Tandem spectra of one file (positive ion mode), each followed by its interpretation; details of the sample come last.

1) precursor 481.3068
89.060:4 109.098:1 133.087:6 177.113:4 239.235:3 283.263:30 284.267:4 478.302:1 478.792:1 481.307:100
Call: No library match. No formula scored well. Fragments with one fitting formula: 133.087 C6H13O3+, 89.060 C4H9O2+. Often a marker: 133.087 (polyethylene glycol unit); isomers are possible. Eluted at 7.4 min.

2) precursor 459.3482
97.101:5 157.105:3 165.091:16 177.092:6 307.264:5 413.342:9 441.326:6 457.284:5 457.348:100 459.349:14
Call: Tentative composition C29H47O4+. This scan alone may not settle the call. Some main peaks are unassigned, so the spectrum may be mixed. Eluted at 7.3 min.

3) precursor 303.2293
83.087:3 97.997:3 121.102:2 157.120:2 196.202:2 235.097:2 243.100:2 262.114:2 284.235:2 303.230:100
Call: Tentative composition C18H32NaO2+. This scan alone may not settle the call. Eluted at 7.3 min.

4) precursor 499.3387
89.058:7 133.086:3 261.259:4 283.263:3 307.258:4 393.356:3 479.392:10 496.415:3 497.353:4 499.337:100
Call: Tentative composition C29H48NaO5+. This spectrum alone may not be enough to confirm it. Eluted at 7.3 min.

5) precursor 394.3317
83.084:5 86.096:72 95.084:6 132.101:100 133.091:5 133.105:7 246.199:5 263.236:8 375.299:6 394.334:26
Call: Ion C24H44NO3+, likely [M+H]+ of C24H43NO3; structure open. Likely class: Carboxylic acids and derivatives. This scan alone may not settle the call. Eluted at 7.3 min.
Peak formulas, by exact mass: 394.334 = C24H44NO3+ precursor | 263.236 = C18H31O+ | 132.101 = C6H14NO2+ | 86.096 = C5H12N+

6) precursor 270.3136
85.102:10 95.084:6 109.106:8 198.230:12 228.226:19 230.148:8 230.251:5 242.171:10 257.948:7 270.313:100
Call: Tentative composition C18H40N+. This scan alone may not settle the call. Eluted at 7.2 min.

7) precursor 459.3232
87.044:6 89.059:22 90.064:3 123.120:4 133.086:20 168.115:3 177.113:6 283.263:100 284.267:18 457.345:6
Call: Tentative composition C27H43N2O4+. This scan alone may not settle the call. Eluted at 7.4 min.
Peak formulas, by exact mass: 283.263 = C18H35O2+ | 87.044 = C4H7O2+

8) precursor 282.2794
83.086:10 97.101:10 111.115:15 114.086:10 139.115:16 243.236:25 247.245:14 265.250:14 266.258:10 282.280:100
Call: Tentative composition C18H36NO+. This scan alone may not settle the call. Eluted at 7.2 min.

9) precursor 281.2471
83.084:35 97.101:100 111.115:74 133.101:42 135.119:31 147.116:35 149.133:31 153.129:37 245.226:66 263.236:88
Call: Ion C18H33O2+, likely [M+H]+ of C18H32O2; structure open. Likely class: Fatty Acyls. Eluted at 7.3 min.
Peak formulas, by exact mass: 263.236 = C18H31O+ (H2O lost) | 245.226 = C18H29+ (2 H2O lost) | 147.116 = C11H15+ | 133.101 = C10H13+ | 97.101 = C7H13+ | 83.084 = C6H11+

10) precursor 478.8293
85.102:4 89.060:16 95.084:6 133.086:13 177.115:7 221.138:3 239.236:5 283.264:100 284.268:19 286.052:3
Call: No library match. No formula scored well. Fragments with one fitting formula: 133.086 C6H13O3+, 95.084 C7H11+, 89.060 C4H9O2+. Often a marker: 89.060 (polyethylene glycol unit); isomers are possible. Eluted at 7.4 min.

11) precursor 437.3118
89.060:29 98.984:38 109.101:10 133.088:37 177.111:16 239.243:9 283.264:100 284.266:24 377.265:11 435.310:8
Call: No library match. No formula scored well. Fragments with one fitting formula: 109.101 C8H13+, 89.060 C4H9O2+. Often a marker: 89.060 (polyethylene glycol unit); isomers are possible. Eluted at 7.4 min.

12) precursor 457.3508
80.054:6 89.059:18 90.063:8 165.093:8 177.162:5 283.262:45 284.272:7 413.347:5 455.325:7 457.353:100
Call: Ion C26H49O6+, likely [M+H]+ of C26H48O6; structure open. This scan alone may not settle the call. Eluted at 7.3 min.
Peak formulas, by exact mass: 457.353 = C26H49O6+ precursor | 283.262 = C18H35O2+

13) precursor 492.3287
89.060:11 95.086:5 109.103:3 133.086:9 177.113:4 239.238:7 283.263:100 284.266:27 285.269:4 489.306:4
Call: Tentative composition C28H46NO6+. This scan alone may not settle the call. Eluted at 7.3 min.
Peak formulas, by exact mass: 283.263 = C18H35O2+ | 95.086 = C7H11+

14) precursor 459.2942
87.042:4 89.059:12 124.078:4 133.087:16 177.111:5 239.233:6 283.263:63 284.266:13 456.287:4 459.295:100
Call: Tentative composition C24H43O8+. This scan alone may not settle the call. Eluted at 7.4 min.
Peak formulas, by exact mass: 283.263 = C18H35O2+ | 89.059 = C4H9O2+

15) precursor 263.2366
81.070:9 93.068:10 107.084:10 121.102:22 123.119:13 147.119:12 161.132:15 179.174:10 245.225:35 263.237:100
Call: Ion formula C18H31O+; adduct and structure open. Eluted at 7.3 min.

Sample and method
Sample origin: Homo sapiens
Mass spectrometer: maXis
Study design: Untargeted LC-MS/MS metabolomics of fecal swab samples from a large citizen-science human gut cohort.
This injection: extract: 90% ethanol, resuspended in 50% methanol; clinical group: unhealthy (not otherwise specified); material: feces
Project: AmericanGut3K dataset
Accession: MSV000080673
